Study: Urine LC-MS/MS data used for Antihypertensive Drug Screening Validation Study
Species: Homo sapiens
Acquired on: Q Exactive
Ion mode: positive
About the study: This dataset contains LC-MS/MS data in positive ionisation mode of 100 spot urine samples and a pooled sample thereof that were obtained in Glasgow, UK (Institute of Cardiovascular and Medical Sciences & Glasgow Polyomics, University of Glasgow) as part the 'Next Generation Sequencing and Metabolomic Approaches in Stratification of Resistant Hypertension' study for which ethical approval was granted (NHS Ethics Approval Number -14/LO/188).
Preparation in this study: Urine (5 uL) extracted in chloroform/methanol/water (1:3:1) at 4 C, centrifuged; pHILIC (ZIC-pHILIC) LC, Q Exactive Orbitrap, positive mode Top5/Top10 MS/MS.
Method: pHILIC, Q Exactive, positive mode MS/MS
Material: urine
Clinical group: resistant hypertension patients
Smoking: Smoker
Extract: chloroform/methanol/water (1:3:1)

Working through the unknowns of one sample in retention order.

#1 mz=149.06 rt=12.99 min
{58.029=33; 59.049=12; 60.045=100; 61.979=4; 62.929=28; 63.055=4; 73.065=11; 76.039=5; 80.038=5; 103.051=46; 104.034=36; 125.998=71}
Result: Low-mass fragments fit 73.065 C4H9O+.

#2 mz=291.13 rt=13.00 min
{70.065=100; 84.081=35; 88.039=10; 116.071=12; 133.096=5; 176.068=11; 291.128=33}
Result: Low-mass fragments fit 116.071 C5H10NO2+, 88.039 C3H6NO2+, 84.081 C5H10N+, 70.065 C4H8N+.

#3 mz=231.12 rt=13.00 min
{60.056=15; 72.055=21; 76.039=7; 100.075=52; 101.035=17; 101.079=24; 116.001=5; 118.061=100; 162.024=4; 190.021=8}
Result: Low-mass fragments fit 100.075 C5H10NO+, 72.055 C2H6N3+.

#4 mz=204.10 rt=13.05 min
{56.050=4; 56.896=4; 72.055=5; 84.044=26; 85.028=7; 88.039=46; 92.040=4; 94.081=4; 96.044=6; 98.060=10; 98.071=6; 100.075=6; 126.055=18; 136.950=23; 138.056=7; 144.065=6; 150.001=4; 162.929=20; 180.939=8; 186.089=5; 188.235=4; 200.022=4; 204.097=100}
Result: Low-mass fragments fit 138.056 C7H8NO2+, 126.055 C6H8NO2+, 100.075 C5H10NO+, 98.071 C4H8N3+, 98.060 C5H8NO+, 96.044 C5H6NO+, 88.039 C3H6NO2+, 84.044 C4H6NO+, 72.055 C2H6N3+, 56.050 C3H6N+.

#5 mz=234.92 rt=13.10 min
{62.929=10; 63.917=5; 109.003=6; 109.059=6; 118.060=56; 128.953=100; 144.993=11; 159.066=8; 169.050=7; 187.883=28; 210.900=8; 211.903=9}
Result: Likely inorganic or metal-containing ion. Estimated probability 0.80.

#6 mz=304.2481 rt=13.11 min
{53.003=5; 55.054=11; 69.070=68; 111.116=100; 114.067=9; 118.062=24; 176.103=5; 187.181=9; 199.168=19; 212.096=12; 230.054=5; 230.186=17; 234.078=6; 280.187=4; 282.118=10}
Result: Low-mass fragments fit 111.116 C8H15+, 69.070 C5H9+, 55.054 C4H7+.

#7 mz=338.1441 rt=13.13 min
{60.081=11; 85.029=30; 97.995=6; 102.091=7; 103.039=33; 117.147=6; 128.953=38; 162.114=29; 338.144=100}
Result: Low-mass fragments fit 103.039 C4H7O3+, 102.091 C5H12NO+, 85.029 C4H5O2+, 60.081 C3H10N+.

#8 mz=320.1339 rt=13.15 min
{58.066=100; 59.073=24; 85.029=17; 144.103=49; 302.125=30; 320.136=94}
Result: Low-mass fragments fit 85.029 C4H5O2+, 58.066 C3H8N+.

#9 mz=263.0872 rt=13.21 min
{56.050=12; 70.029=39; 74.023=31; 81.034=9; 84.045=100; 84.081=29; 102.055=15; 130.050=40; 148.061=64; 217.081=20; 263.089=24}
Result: Low-mass fragments fit 148.061 C6H6N5+, 130.050 C5H8NO3+, 102.055 C4H8NO2+, 84.045 C4H6NO+, 81.034 C5H5O+, 74.023 C2H4NO2+, 70.029 C3H4NO+, 56.050 C3H6N+.

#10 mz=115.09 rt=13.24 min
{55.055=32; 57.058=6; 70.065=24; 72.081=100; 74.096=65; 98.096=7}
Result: Not annotated.

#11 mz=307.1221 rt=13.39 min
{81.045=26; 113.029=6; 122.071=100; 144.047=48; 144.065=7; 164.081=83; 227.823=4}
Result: Low-mass fragments fit 164.081 C8H10N3O+, 122.071 C6H8N3+, 81.045 C4H5N2+.

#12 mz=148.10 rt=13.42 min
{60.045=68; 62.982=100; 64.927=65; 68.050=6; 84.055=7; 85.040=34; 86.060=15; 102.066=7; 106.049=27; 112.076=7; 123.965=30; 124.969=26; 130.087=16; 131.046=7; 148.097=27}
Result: Unassigned.

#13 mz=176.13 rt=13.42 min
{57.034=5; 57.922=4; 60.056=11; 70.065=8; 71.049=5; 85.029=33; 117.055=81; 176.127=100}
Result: Low-mass fragments fit 117.055 C5H9O3+, 71.049 C4H7O+, 70.065 C4H8N+, 57.034 C3H5O+.

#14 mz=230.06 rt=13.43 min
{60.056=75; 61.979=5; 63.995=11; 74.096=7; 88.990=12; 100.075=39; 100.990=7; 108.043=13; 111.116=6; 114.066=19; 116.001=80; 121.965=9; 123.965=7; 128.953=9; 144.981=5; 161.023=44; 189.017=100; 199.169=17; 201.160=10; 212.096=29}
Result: Low-mass fragments fit 114.066 C4H8N3O+, 100.075 C5H10NO+.

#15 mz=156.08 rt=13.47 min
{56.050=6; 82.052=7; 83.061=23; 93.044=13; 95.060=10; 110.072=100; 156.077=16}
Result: Low-mass fragments fit 56.050 C3H6N+.

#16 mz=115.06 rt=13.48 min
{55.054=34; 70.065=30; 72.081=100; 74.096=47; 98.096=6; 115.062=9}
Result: Unknown.
